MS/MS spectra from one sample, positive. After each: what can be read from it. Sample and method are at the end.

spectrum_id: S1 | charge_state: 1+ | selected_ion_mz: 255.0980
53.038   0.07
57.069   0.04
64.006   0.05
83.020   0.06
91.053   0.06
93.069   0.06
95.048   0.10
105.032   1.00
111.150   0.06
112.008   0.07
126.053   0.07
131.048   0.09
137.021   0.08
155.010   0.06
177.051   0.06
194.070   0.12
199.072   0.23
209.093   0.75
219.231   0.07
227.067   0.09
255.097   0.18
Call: Losses from the precursor: CH2O2 to 209.093. By mass alone: 53.038 C4H5+. Elutes at 349 s.

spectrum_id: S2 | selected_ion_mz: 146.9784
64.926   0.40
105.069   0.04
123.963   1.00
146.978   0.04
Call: Likely magnesium adduct ion: MgC2H4N2O2Cl+. (p = 0.69). Elutes at 352 s.

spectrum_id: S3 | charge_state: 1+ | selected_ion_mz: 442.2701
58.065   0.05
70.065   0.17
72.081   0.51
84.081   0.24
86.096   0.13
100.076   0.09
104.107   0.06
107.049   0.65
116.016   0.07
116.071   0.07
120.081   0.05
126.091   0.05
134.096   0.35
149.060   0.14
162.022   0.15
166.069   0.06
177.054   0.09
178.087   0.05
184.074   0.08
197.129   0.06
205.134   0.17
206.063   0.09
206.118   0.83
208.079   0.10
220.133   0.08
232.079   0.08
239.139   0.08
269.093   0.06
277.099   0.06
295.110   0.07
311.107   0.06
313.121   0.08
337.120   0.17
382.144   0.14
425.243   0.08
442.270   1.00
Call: C25H36N3O4+; most likely C25H35N3O4 as [M+H]+. No structure assigned. Class: Phenols. (p = 0.89). Elutes at 254 s.
Candidates for C25H35N3O4 [M+H]+, with the chance of each: NCCCCN(CCCNC(=O)CCc1ccc(O)cc1)C(=O)CCc1ccc(O)cc1 (in silico) 0.17; O=C(CCc1ccc(O)cc1)NCCCCNCCCNC(=O)CCc1ccc(O)cc1 (in silico) 0.03; none of these 0.80
Annotated peaks: 58.065 = C3H8N+; 70.065 = C4H8N+; 72.081 = C4H10N+; 84.081 = C5H10N+; 86.096 = C5H12N+; 100.076 = C5H10NO+; 104.107 = C5H14NO+; 107.049 = C7H7O+; 116.071 = C5H10NO2+; 120.081 = C8H10N+; 126.091 = C7H12NO+; 134.096 = C9H12N+; 149.060 = C9H9O2+; 177.054 = C10H9O3+; 178.087 = C10H12NO2+; 197.129 = C10H17N2O2+; 205.134 = C12H17N2O+; 206.118 = C12H16NO2+; 220.133 = C13H18NO2+; 239.139 = C12H19N2O3+; 425.243 = C25H33N2O4+ (loss of NH3); 442.270 = precursor

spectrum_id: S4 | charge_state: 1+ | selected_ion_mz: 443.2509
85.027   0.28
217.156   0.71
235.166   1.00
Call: Tentative formulas, best first: C20H35N4O7+ (57% of fragment height). Elutes at 356 s.

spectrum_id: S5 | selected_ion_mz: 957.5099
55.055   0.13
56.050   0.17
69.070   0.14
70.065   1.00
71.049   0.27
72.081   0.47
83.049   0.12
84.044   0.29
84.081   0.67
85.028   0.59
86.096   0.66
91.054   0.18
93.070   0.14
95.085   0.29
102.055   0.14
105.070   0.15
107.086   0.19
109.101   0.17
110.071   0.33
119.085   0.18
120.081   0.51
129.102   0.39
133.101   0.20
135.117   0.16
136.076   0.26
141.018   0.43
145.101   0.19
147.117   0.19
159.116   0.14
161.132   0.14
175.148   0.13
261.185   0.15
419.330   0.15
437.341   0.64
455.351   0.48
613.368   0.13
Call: By mass alone: 159.116 C12H15+, 147.117 C11H15+, 145.101 C11H13+, 141.018 C6H5O4+, 136.076 C8H10NO+, 135.117 C10H15+, 133.101 C10H13+, 129.102 C6H13N2O+, 120.081 C8H10N+, 119.085 C9H11+, 110.071 C5H8N3+, 109.101 C8H13+, 107.086 C8H11+, 105.070 C8H9+, 102.055 C4H8NO2+, 95.085 C7H11+, 93.070 C7H9+, 91.054 C7H7+, 86.096 C5H12N+, 85.028 C4H5O2+, 84.081 C5H10N+, 84.044 C4H6NO+, 83.049 C5H7O+, 72.081 C4H10N+, 71.049 C4H7O+, 70.065 C4H8N+, 69.070 C5H9+, 56.050 C3H6N+, 55.055 C4H7+. Elutes at 317 s.

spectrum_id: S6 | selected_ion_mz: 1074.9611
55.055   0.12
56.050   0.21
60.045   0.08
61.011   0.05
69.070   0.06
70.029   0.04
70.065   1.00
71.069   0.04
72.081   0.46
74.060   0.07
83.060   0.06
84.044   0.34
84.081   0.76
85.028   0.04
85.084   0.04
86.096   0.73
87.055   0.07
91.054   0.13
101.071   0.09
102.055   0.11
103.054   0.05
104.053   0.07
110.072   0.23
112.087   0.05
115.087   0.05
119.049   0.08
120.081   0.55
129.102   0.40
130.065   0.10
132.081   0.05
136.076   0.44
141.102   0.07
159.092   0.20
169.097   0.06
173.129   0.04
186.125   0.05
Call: By mass alone: 169.097 C8H13N2O2+, 159.092 C10H11N2+, 141.102 C7H13N2O+, 136.076 C8H10NO+, 132.081 C9H10N+, 130.065 C9H8N+, 129.102 C6H13N2O+, 120.081 C8H10N+, 112.087 C5H10N3+, 110.072 C5H8N3+, 103.054 C8H7+, 102.055 C4H8NO2+, 101.071 C4H9N2O+, 91.054 C7H7+, 87.055 C3H7N2O+, 86.096 C5H12N+, 84.081 C5H10N+, 84.044 C4H6NO+, 83.060 C4H7N2+, 74.060 C3H8NO+, 72.081 C4H10N+, 70.065 C4H8N+, 69.070 C5H9+, 60.045 C2H6NO+, 56.050 C3H6N+, 55.055 C4H7+. Elutes at 302 s.

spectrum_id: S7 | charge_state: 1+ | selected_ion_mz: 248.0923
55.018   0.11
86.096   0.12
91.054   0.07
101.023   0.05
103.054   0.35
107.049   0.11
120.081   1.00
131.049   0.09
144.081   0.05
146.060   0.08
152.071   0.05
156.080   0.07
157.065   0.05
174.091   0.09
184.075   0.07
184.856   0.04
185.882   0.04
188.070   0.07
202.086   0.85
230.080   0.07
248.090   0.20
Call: Tentatively N-succinyl-phenylalanine, O=C(O)CCC(=O)NC(Cc1ccccc1)C(=O)O (C13H15NO5, [M+H-H2O]+). (p = 0.52). Elutes at 244 s.
Candidates, with the chance of each: N-succinyl-phenylalanine, O=C(O)CCC(=O)NC(Cc1ccccc1)C(=O)O as [M+H-H2O]+ 0.52; 2-(2,5-dioxopyrrolidin-1-yl)-3-phenylpropanoic acid, O=C(O)C(Cc1ccccc1)N1C(=O)CCC1=O as [M+H]+ 0.10; none of these 0.38
Annotated peaks: 55.018 = C3H3O+; 91.054 = C7H7+; 101.023 = C4H5O3+; 103.054 = C8H7+; 107.049 = C7H7O+; 120.081 = C8H10N+; 131.049 = C9H7O+; 144.081 = C10H10N+; 146.060 = C9H8NO+; 152.071 = C8H10NO2+ (loss of C5H4O2); 156.080 = C11H10N+ (loss of C2H4O4); 157.065 = C11H9O+ (loss of C2H5NO3); 174.091 = C11H12NO+ (loss of C2H2O3); 184.075 = C12H10NO+ (loss of CH2O2 + H2O); 188.070 = C11H10NO2+ (loss of C2H4O2); 202.086 = C12H12NO2+ (loss of CH2O2); 248.090 = precursor

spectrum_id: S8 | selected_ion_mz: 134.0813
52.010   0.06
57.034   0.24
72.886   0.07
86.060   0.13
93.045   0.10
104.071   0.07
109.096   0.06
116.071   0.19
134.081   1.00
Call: C5H12NO3+; most likely C5H11NO3 as [M+H]+. No structure assigned. (p = 0.82). Elutes at 578 s.
Annotated peaks: 57.034 = C3H5O+ (loss of C2H7NO2); 86.060 = C4H8NO+ (loss of CH4O2); 104.071 = C4H10NO2+ (loss of CH2O); 116.071 = C5H10NO2+ (loss of H2O); 134.081 = precursor

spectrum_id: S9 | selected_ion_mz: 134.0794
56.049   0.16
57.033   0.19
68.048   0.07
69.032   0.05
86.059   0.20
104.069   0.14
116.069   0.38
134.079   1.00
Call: Losses from the precursor: H2O to 116.069, CH2O to 104.069. By mass alone: 57.033 C3H5O+, 56.049 C3H6N+. Elutes at 374 s.

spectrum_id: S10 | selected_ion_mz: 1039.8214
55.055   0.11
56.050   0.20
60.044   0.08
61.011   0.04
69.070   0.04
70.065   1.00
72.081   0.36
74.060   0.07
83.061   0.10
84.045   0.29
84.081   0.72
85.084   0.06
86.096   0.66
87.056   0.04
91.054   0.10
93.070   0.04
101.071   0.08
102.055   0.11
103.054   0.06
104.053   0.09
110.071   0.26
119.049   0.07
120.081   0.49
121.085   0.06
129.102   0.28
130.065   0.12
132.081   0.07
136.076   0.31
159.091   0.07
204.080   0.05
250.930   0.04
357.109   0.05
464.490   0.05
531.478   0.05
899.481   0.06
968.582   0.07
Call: By mass alone: 159.091 C10H11N2+, 136.076 C8H10NO+, 132.081 C9H10N+, 130.065 C9H8N+, 129.102 C6H13N2O+, 120.081 C8H10N+, 110.071 C5H8N3+, 103.054 C8H7+, 102.055 C4H8NO2+, 101.071 C4H9N2O+, 91.054 C7H7+, 86.096 C5H12N+, 84.081 C5H10N+, 84.045 C4H6NO+, 83.061 C4H7N2+, 74.060 C3H8NO+, 72.081 C4H10N+, 70.065 C4H8N+, 60.044 C2H6NO+, 56.050 C3H6N+, 55.055 C4H7+. Elutes at 305 s.

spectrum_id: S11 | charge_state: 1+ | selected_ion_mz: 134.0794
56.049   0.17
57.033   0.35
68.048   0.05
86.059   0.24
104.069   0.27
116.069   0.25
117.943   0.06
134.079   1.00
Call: Losses from the precursor: H2O to 116.069, CH2O to 104.069. By mass alone: 57.033 C3H5O+, 56.049 C3H6N+. Elutes at 348 s.

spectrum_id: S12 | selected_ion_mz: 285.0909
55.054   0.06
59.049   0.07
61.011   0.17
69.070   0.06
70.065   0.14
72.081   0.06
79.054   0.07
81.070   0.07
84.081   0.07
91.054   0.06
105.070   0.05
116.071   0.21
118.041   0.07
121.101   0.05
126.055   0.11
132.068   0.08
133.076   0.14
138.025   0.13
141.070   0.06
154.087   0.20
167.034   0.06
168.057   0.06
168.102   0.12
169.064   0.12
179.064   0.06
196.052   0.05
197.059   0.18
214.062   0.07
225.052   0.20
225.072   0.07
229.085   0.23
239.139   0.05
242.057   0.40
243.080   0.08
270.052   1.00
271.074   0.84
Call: C12H17N2O4S+; most likely C12H16N2O4S as [M+H]+. No structure assigned. This scan alone may not settle the call. (p = 0.92). Elutes at 265 s.
Candidates for C12H16N2O4S [M+H]+, with the chance of each: COC(=O)c1ccc(NC(CCSC)C(=O)O)cn1 (in silico) 0.19; none of these 0.81
Annotated peaks: 55.054 = C4H7+; 59.049 = C3H7O+; 61.011 = C2H5S+; 69.070 = C5H9+; 70.065 = C4H8N+; 72.081 = C4H10N+; 79.054 = C6H7+; 81.070 = C6H9+; 84.081 = C5H10N+; 91.054 = C7H7+; 105.070 = C8H9+; 116.071 = C5H10NO2+; 121.101 = C9H13+; 126.055 = C6H8NO2+; 133.076 = C8H9N2+; 138.025 = C6H6N2S+•; 141.070 = C11H9+; 154.087 = C8H12NO2+; 167.034 = C8H7O4+; 168.102 = C9H14NO2+; 169.064 = C4H13N2O3S+; 179.064 = C9H11N2S+; 197.059 = C5H13N2O4S+ (loss of C7H4); 243.080 = C10H15N2O3S+ (loss of C2H2O); 271.074 = C11H15N2O4S+ (loss of CH2)

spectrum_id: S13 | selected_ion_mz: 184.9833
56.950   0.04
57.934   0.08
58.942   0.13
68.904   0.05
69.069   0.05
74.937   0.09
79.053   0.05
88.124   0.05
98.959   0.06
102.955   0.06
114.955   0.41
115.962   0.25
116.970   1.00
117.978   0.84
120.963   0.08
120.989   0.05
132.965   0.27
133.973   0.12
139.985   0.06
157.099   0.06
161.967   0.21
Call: Reads as inorganic or metal-containing ion. (p = 0.80). Elutes at 330 s.

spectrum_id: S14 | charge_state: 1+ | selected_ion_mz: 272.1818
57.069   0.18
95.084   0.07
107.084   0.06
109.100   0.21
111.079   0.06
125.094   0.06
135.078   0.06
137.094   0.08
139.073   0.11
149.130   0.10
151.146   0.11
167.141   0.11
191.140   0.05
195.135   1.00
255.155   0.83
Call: Losses from the precursor: NH3 to 255.155. By mass alone: 57.069 C4H9+. Elutes at 355 s.

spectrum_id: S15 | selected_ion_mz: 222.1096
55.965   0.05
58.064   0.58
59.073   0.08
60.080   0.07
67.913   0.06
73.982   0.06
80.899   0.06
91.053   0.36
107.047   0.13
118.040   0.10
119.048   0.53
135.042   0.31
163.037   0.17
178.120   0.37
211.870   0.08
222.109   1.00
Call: Losses from the precursor: CO2 to 178.120, C3H9N to 163.037. Elutes at 342 s.

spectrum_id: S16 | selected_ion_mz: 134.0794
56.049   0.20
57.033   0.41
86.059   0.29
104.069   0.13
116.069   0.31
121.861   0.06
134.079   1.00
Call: Losses from the precursor: H2O to 116.069, CH2O to 104.069. By mass alone: 57.033 C3H5O+. Elutes at 434 s.

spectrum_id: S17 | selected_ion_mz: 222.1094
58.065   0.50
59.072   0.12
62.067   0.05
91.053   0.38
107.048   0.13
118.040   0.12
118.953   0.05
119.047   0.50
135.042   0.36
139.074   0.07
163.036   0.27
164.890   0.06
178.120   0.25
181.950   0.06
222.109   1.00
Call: Losses from the precursor: CO2 to 178.120, C3H9N to 163.036. By mass alone: 58.065 C3H8N+. Elutes at 373 s.

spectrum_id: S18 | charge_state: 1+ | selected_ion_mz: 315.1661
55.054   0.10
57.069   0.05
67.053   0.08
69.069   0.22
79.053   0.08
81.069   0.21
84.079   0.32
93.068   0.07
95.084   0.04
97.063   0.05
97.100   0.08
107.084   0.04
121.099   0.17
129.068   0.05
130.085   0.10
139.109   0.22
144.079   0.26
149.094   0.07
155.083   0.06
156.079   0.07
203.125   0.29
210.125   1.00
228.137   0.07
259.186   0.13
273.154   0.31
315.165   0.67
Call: Tentative composition C13H23N4O5+. The call may need more than this one scan. Elutes at 343 s.

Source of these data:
Species: Mus musculus
MS platform: Q Exactive
Study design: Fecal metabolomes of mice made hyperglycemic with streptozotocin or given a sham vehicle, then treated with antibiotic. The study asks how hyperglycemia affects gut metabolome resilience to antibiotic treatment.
Method: Q Exactive
Material: feces
Strain: C57BL/6J
Study: Hyperglycemic Gut Antibiotic Resilience
